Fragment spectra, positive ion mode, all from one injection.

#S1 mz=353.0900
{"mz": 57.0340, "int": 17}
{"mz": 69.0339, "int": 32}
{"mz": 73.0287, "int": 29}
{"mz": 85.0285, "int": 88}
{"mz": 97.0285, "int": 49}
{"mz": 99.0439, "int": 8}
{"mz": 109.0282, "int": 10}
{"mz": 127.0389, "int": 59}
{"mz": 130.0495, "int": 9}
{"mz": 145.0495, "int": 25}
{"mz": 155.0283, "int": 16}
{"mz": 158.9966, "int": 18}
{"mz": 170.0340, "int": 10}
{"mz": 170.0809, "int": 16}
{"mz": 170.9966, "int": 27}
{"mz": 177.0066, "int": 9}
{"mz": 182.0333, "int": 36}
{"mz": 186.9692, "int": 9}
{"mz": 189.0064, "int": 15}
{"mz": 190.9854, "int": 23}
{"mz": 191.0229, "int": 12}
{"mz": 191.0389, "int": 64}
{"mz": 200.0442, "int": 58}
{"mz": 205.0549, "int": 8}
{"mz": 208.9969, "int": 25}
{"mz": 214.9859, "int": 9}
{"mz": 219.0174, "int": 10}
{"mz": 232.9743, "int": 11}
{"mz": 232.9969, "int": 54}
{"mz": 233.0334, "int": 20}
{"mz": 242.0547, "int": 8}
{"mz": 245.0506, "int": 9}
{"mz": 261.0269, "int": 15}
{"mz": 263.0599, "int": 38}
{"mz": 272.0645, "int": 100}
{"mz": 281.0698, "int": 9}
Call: Losses from the precursor: C6H10O5 to 191.0389. By mass alone: 130.0495 C5H8NO3+, 85.0285 C4H5O2+, 73.0287 C3H5O2+, 69.0339 C4H5O+, 57.0340 C3H5O+. Formula: undetermined. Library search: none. It comes off at 21 s.

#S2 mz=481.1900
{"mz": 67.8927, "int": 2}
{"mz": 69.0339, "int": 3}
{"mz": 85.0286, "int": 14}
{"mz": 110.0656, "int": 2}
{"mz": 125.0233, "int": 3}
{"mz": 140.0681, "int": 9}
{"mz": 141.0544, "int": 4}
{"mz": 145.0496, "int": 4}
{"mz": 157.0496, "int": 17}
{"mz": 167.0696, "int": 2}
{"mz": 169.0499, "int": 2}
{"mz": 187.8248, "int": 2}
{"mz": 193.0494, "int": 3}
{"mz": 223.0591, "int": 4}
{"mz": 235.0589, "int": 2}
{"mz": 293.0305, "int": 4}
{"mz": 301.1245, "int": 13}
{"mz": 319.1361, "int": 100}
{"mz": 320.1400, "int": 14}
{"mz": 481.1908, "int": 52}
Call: Losses from the precursor: C6H10O5 to 319.1361. By mass alone: 85.0286 C4H5O2+. Formula: undetermined. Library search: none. It comes off at 29 s.

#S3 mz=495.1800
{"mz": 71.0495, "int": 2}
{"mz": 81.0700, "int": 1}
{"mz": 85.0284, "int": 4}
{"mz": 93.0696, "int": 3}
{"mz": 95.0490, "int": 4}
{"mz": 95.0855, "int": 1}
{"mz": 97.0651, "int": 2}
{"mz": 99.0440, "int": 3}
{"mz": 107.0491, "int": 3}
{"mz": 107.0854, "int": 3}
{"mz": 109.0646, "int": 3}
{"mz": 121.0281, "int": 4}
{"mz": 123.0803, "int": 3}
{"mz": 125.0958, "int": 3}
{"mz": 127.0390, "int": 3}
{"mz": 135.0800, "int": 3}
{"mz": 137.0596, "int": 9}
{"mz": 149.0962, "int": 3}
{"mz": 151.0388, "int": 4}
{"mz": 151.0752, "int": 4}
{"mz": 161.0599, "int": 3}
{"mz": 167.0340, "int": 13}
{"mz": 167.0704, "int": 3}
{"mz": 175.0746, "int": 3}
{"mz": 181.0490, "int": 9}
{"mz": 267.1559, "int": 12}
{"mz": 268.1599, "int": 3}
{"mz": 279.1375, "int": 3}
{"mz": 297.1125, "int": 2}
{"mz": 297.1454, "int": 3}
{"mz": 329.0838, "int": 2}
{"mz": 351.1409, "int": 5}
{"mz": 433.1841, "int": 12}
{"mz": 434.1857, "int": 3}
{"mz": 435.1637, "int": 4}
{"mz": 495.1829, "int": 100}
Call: By mass alone: 107.0854 C8H11+, 97.0651 C6H9O+, 95.0855 C7H11+, 93.0696 C7H9+, 85.0284 C4H5O2+, 81.0700 C6H9+, 71.0495 C4H7O+. Formula: undetermined. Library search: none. It comes off at 132 s.

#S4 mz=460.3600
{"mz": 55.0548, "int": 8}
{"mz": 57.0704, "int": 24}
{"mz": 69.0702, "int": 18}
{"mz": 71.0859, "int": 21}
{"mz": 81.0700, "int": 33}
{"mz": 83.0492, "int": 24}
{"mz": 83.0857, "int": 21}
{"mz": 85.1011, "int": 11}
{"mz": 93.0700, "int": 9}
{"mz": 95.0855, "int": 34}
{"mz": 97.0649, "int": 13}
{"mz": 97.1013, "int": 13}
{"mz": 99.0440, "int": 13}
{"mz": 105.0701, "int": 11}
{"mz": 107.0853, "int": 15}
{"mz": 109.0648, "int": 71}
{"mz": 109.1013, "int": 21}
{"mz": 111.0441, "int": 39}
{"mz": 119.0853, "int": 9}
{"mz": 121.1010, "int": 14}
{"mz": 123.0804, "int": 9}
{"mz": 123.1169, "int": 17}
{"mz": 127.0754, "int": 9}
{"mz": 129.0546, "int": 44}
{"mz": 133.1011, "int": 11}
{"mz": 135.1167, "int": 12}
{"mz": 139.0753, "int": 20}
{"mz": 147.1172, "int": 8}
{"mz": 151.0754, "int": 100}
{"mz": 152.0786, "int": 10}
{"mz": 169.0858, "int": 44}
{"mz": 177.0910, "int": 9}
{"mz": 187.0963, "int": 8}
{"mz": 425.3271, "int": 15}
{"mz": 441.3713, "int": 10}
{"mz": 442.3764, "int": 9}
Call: Ion formula probably C23H51NNaO6+. This ion alone may not settle the call. It comes off at 315 s.
Peak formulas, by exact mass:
m/z 187.0963 C9H15O4+
m/z 169.0858 C9H13O3+
m/z 151.0754 C9H11O2+
m/z 147.1172 C11H15+
m/z 139.0753 C8H11O2+
m/z 135.1167 C10H15+
m/z 133.1011 C10H13+
m/z 129.0546 C6H9O3+
m/z 127.0754 C7H11O2+
m/z 123.1169 C9H15+
m/z 119.0853 C9H11+
m/z 111.0441 C6H7O2+
m/z 109.1013 C8H13+
m/z 109.0648 C7H9O+
m/z 107.0853 C8H11+
m/z 105.0701 C8H9+
m/z 99.0440 C5H7O2+
m/z 97.1013 C7H13+
m/z 97.0649 C6H9O+
m/z 95.0855 C7H11+
m/z 93.0700 C7H9+
m/z 85.1011 C6H13+
m/z 83.0857 C6H11+
m/z 83.0492 C5H7O+
m/z 81.0700 C6H9+
m/z 71.0859 C5H11+
m/z 69.0702 C5H9+
m/z 57.0704 C4H9+
m/z 55.0548 C4H7+

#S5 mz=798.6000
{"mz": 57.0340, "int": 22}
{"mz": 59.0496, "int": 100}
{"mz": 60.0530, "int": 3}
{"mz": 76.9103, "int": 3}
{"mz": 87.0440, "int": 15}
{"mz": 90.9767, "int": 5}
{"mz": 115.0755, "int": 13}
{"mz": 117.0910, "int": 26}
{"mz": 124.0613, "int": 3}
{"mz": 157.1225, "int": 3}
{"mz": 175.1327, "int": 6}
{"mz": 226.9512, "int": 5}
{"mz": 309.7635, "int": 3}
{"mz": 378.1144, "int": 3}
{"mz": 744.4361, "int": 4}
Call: By mass alone: 87.0440 C4H7O2+, 59.0496 C3H7O+, 57.0340 C3H5O+. Formula: undetermined. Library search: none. It comes off at 405 s.

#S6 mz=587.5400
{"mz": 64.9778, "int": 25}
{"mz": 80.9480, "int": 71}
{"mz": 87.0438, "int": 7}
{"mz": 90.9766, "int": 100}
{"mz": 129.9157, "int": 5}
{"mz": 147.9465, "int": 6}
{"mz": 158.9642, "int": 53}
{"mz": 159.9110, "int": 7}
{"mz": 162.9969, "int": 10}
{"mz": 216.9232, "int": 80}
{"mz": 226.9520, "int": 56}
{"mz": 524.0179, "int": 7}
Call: Likely inorganic or metal-containing ion. It comes off at 460 s.

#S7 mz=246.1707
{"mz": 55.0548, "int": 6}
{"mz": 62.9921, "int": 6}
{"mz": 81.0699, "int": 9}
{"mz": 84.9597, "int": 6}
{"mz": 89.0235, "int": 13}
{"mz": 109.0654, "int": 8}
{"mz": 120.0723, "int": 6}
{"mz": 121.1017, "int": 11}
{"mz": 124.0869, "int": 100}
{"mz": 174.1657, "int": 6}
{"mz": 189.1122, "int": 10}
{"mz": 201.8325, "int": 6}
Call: Ion formula probably C12H24NO4+. It comes off at 540 s.

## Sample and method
Species: Homo sapiens
Mass spectrometer: Q Exactive
Time: day 6
Material: arm skin swab
Method: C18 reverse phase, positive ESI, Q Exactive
Extract: ethanol-water (9:1)
Repository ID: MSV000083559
